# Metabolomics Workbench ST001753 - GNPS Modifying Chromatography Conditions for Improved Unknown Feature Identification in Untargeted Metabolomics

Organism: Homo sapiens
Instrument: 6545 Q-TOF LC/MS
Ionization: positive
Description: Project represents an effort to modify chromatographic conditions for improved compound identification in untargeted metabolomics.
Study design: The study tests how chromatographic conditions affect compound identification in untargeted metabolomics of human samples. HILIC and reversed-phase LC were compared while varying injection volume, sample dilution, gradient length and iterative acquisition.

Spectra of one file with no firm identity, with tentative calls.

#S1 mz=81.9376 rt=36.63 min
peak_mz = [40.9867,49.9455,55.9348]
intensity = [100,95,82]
Reads as inorganic or metal-containing ion. (p = 0.80)

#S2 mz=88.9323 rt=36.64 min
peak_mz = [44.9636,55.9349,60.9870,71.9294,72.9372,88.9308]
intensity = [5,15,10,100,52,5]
Reads as inorganic or metal-containing ion. (p = 0.80)

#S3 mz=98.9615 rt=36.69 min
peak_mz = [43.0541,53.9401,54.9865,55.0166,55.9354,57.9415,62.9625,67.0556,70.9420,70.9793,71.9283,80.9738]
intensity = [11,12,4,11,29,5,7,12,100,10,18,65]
Reads as inorganic or metal-containing ion. (p = 0.80)

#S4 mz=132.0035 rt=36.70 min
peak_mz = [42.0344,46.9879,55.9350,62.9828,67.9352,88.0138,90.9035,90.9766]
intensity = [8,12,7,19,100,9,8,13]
Reads as inorganic or metal-containing ion. (p = 0.80)

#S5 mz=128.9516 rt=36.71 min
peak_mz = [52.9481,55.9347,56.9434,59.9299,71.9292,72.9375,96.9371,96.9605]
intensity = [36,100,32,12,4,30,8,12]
Reads as inorganic or metal-containing ion. (p = 0.80)

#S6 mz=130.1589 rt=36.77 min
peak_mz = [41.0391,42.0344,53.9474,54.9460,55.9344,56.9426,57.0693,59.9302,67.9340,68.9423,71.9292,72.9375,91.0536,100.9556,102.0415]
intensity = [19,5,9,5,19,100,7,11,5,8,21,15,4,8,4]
Composition C8H20N+; not identified further. Possibly formed in the source. Some main peaks are unassigned, so the spectrum may be mixed.

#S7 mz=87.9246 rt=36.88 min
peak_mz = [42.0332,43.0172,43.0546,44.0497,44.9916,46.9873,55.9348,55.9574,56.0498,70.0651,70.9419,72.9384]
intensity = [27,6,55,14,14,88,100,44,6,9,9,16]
Reads as inorganic or metal-containing ion. (p = 0.80)

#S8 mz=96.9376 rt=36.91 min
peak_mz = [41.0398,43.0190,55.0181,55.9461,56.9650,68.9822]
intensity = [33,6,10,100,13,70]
Reads as inorganic or metal-containing ion. (p = 0.80)

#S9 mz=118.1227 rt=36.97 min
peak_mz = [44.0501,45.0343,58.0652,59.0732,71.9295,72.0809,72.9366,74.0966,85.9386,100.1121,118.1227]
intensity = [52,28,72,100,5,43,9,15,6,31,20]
[M+H]+ of C6H15NO, probably N,N-Diethylethanolamine, CCN(CC)CCO. Class: Organonitrogen compounds. (p = 0.80).
Annotated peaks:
  118.1227 = C6H16NO+ (precursor)
  100.1121 = C6H14N+
  74.0966 = C4H12N+
  72.0809 = C4H10N+
  58.0652 = C3H8N+
  45.0343 = C2H5O+
  44.0501 = C2H6N+
Chance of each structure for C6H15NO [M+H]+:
  N,N-Diethylethanolamine, CCN(CC)CCO: 0.80
  none of these: 0.20

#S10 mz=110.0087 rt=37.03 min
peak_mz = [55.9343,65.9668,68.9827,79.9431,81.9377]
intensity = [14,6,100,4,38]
Reads as inorganic or metal-containing ion. (p = 0.80)

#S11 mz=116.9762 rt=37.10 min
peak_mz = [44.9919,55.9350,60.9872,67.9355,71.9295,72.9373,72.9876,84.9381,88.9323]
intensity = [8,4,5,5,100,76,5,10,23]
Reads as inorganic or metal-containing ion. (p = 0.80)

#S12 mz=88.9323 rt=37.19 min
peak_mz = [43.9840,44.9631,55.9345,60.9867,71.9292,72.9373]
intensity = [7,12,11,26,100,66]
Reads as inorganic or metal-containing ion. (p = 0.80)

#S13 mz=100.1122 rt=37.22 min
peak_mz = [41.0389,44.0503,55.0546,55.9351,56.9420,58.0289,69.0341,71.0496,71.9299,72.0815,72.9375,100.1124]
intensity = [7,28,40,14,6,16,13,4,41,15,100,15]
Likely formula C6H13N ([M+H]+, ion C6H14N+). Some main peaks are unassigned, so the spectrum may be mixed.

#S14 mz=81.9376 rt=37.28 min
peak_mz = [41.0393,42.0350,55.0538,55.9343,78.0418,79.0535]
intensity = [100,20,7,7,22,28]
No formula scored well. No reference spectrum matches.

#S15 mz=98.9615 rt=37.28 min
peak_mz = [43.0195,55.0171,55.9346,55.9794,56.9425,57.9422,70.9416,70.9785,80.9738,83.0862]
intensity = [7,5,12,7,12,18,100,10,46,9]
Reads as inorganic or metal-containing ion. (p = 0.80)

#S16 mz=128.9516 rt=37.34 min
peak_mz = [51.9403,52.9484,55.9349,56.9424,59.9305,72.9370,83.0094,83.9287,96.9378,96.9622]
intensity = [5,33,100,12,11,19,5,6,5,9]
Reads as inorganic or metal-containing ion. (p = 0.80)

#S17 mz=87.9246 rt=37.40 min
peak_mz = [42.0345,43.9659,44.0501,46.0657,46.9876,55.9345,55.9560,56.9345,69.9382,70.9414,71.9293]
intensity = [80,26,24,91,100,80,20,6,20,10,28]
No formula scored well. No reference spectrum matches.

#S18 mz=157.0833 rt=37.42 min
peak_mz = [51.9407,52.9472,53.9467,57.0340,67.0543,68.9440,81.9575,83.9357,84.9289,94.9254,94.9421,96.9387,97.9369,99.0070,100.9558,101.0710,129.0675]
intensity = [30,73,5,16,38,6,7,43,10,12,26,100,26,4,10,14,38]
By mass alone: 101.0710 C4H9N2O+. No formula scored well. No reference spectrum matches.

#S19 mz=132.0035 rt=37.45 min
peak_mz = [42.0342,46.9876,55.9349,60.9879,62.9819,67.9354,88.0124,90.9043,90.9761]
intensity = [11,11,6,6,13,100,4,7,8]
Reads as inorganic or metal-containing ion. (p = 0.80)
